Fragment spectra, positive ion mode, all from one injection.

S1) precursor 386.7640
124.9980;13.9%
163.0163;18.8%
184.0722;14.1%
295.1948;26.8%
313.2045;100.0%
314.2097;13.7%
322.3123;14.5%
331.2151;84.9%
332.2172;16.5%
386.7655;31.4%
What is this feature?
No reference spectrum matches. No formula scored well. Retention 549 s.

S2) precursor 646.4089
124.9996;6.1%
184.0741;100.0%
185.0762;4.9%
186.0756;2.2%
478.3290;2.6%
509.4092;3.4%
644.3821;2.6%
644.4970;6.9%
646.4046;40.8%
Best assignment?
Tentative composition C33H61NO9P+. Retention 563 s.
Annotated peaks: m/z 124.9996 C2H6O4P+ | m/z 184.0741 C12H10NO+ | m/z 646.4046 precursor

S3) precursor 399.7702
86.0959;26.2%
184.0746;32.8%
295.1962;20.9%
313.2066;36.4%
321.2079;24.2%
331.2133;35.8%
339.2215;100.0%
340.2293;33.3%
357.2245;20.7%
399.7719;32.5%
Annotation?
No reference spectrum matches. No formula scored well. Retention 578 s.

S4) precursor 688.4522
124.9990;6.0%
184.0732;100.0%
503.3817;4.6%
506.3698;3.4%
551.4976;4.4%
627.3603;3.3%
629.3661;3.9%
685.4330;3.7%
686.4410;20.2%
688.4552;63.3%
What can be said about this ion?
Tentative composition C36H67NO9P+. Likely class: Glycerophospholipids. Confidence 0.83. Retention 619 s.
Annotated peaks: m/z 124.9990 C2H6O4P+ | m/z 184.0732 C5H15NO4P+ | m/z 503.3817 C28H56O5P+ (C8H11NO4 lost) | m/z 551.4976 C35H67O4+ (CNO5P lost) | m/z 688.4552 precursor

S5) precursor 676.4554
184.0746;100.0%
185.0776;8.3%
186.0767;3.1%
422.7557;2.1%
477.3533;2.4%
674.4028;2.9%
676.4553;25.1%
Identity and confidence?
C35H67NO9P+; most likely C35H66NO9P as [M+H]+. No structure assigned. Likely class: Glycerophospholipids. Confidence 0.80. Retention 593 s.
Annotated peaks: m/z 184.0746 C12H10NO+ | m/z 676.4553 precursor

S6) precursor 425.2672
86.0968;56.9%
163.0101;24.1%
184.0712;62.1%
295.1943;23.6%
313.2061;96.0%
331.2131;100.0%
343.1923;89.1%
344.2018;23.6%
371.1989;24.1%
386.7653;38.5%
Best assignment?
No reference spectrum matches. No formula scored well. Retention 570 s.

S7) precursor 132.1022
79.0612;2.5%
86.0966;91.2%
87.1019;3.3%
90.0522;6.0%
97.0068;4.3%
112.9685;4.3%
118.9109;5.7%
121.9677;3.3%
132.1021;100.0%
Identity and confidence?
[M+H]+ of C6H13NO2; a weak lead is Leucine, CC(C)CC(N)C(=O)O or something close to it. Likely class: Carboxylic acids and derivatives. A better scan would help confirm this. Confidence 0.67. Retention 552 s.
Annotated peaks: m/z 86.0966 C5H12N+ (CH2O2 lost) | m/z 132.1021 precursor
Ranked candidates for C6H13NO2 [M+H]+: Leucine, CC(C)CC(N)C(=O)O 0.67 | Isoleucine, CCC(C)C(N)C(=O)O 0.04 | something else 0.29

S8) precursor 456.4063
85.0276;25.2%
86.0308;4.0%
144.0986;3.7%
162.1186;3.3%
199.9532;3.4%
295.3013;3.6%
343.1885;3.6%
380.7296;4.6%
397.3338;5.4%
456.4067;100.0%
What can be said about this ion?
Tentative composition C27H54NO4+. Retention 628 s.

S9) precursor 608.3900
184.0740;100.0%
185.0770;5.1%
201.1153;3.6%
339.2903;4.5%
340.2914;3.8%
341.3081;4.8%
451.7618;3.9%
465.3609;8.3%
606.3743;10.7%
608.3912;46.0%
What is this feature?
Tentative composition C30H59NO9P+. Likely class: Glycerophospholipids. Confidence 0.83. Retention 549 s.
Annotated peaks: m/z 339.2903 C21H39O3+ | m/z 608.3912 precursor

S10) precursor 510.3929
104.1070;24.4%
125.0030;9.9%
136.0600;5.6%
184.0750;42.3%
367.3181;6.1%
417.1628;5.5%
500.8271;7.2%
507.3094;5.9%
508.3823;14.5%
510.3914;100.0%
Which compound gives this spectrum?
The ion is C26H57NO6P+. Retention 569 s.

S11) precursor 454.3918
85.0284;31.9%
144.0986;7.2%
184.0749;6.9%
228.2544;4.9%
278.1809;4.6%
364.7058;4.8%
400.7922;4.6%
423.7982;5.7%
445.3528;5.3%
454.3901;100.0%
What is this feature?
Tentative composition C27H52NO4+. A better scan would help confirm this. Retention 590 s.

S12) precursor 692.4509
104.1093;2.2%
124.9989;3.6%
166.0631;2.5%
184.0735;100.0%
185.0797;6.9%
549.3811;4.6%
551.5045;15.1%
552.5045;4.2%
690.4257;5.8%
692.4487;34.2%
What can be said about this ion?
Tentative composition C35H67NO10P+. Retention 565 s.
Annotated peaks: m/z 184.0735 C5H15NO4P+ | m/z 692.4487 precursor

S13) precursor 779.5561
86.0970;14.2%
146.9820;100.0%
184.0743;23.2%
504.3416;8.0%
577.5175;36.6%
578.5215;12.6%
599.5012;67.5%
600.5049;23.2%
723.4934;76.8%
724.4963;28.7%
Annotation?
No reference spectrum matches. No formula scored well. Precursor loses C4H8 to 723.4934. Retention 626 s.

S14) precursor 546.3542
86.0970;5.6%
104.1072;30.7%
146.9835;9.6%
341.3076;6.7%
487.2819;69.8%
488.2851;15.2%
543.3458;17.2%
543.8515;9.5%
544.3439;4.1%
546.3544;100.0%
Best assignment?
The ion is C26H54NNaO7P+. Retention 556 s.

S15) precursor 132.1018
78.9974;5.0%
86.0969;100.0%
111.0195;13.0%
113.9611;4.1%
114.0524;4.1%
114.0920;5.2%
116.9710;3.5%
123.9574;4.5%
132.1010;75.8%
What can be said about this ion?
[M+H]+ of C6H13NO2; a weak lead is Leucine, CC(C)CC(N)C(=O)O or something close to it. Confidence 0.62. Retention 610 s.
Annotated peaks: m/z 86.0969 C5H12N+ (CH2O2 lost) | m/z 114.0920 C6H12NO+ (H2O lost) | m/z 132.1010 precursor
Ranked candidates for C6H13NO2 [M+H]+: Leucine, CC(C)CC(N)C(=O)O 0.62 | Isoleucine, CCC(C)C(N)C(=O)O 0.06 | something else 0.32

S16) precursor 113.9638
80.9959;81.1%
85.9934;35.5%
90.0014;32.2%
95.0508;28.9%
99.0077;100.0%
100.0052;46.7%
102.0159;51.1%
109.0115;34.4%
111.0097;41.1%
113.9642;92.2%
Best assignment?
Probably not a sample metabolite as such: iron adduct ion, FeC2H4NO+. A better scan would help confirm this. Confidence 0.90. Retention 540 s.

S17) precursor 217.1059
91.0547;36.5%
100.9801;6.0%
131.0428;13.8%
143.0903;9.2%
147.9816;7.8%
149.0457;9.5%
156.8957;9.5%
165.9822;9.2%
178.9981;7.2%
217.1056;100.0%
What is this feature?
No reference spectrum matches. No formula scored well. Retention 537 s.

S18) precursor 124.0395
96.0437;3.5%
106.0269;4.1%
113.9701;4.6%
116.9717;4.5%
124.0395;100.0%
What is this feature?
C6H6NO2+; most likely C6H5NO2 as [M+H]+. No structure assigned. Retention 614 s.

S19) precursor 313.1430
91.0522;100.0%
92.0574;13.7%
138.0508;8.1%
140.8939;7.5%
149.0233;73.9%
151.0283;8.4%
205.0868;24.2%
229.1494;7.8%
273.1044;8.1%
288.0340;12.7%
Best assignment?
The ion is C19H21O4+. A better scan would help confirm this. Much of the strong signal is not assigned to this ion. Retention 538 s.

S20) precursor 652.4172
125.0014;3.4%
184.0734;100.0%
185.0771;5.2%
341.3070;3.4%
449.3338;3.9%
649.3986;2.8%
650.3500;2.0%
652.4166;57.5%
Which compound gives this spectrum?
C32H63NO10P+; most likely C32H62NO10P as [M+H]+. No structure assigned. Likely class: Glycerophospholipids. Confidence 0.70. Retention 544 s.
Annotated peaks: m/z 184.0734 C5H15NO4P+ | m/z 652.4166 precursor

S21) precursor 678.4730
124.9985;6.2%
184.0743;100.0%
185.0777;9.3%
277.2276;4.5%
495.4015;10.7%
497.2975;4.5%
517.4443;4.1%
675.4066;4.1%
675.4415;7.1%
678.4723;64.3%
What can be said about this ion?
C35H69NO9P+; most likely C35H68NO9P as [M+H]+. No structure assigned. Likely class: Glycerophospholipids. Confidence 0.73. Retention 635 s.
Annotated peaks: m/z 124.9985 C2H6O4P+ | m/z 184.0743 C12H10NO+ | m/z 495.4015 C30H55O5+ (C5H14NO4P lost) | m/z 517.4443 C30H61O6+ (C5H8NO3P lost) | m/z 678.4723 precursor

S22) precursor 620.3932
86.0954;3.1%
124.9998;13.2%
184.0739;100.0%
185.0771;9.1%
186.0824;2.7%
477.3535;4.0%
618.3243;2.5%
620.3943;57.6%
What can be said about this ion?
C31H59NO9P+; most likely C31H58NO9P as [M+H]+. No structure assigned. Likely class: Glycerophospholipids. Confidence 0.82. Retention 550 s.
Annotated peaks: m/z 124.9998 C2H6O4P+ | m/z 620.3943 precursor

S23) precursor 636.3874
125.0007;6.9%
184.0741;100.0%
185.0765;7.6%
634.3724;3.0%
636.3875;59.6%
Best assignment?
Tentative composition C31H59NO10P+. Retention 534 s.
Annotated peaks: m/z 184.0741 C12H10NO+ | m/z 636.3875 precursor

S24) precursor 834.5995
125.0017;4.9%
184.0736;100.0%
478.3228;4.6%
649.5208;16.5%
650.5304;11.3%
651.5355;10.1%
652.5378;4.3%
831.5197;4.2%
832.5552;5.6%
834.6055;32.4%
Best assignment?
C48H85NO8P+; most likely C48H84NO8P as [M+H]+. No structure assigned. Likely class: Glycerophospholipids. Confidence 0.95. Retention 542 s.

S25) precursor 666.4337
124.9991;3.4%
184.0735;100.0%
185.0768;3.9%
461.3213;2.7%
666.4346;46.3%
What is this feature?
Likely the lipid PC 25:1;O2 (C33H64NO10P, [M+H]+). Confidence 0.83. Retention 555 s.
Annotated peaks: m/z 184.0735 C5H15NO4P+ | m/z 666.4346 precursor

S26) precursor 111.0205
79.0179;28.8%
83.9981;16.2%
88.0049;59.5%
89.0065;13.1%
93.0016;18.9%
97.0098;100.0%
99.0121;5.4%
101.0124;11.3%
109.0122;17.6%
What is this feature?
Tentative composition C2H8O3P+. Much of the strong signal is not assigned to this ion. Retention 627 s.

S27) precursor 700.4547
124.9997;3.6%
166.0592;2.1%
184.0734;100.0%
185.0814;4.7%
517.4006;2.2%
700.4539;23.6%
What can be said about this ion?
Tentative composition C35H68NNaO9P+. A better scan would help confirm this. Confidence 0.69. Retention 605 s.
Annotated peaks: m/z 185.0814 C9H13O4+ | m/z 700.4539 precursor

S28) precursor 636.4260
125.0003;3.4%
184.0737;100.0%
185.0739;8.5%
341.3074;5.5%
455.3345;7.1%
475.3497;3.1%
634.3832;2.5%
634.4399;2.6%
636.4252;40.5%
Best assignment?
C32H63NO9P+; most likely C32H62NO9P as [M+H]+. No structure assigned. Likely class: Glycerophospholipids. Confidence 0.81. Retention 570 s.
Annotated peaks: m/z 455.3345 C26H47O6+ (C6H16NO3P lost) | m/z 636.4252 precursor

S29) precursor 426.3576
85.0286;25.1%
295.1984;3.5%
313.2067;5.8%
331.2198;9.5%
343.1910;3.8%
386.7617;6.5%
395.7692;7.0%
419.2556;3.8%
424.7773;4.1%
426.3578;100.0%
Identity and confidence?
The ion is C25H48NO4+. Retention 546 s.

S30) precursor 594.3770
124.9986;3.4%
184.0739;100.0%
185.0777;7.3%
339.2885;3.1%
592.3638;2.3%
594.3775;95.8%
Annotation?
Tentatively the lipid PC 21:1;O (C29H56NO9P, [M+H]+). Confidence 0.54. Retention 538 s.

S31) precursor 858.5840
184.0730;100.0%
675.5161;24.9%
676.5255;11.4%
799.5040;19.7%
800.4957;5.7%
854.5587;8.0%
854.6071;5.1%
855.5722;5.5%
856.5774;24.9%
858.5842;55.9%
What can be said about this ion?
Tentative composition C48H84NNaO8P+. The selected precursor is its M+2 isotope peak. Confidence 0.66. Retention 633 s.

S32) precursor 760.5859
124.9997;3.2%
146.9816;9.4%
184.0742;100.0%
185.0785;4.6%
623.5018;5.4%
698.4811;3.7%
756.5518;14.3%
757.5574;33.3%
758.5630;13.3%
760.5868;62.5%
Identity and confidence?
C42H83NO8P+; most likely C42H82NO8P as [M+H]+. No structure assigned. Likely class: Glycerophospholipids. Confidence 0.90. Retention 536 s.
Annotated peaks: m/z 184.0742 C12H10NO+ | m/z 760.5868 precursor

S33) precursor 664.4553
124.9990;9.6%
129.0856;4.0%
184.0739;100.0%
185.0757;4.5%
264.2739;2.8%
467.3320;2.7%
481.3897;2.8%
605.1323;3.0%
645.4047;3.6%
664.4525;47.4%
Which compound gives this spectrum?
C34H67NO9P+; most likely C34H66NO9P as [M+H]+. No structure assigned. Likely class: Glycerophospholipids. Confidence 0.79. Retention 620 s.
Annotated peaks: m/z 124.9990 C2H6O4P+ | m/z 664.4525 precursor

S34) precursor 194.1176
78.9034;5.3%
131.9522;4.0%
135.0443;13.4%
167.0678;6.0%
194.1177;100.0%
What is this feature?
The ion is C11H16NO2+. Retention 622 s.

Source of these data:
Organism: Mus musculus
MS platform: maXis
Health: autism spectrum disorder model
Data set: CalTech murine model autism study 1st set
Keywords: mouse, autism, fecal, brain, placenta, intestine
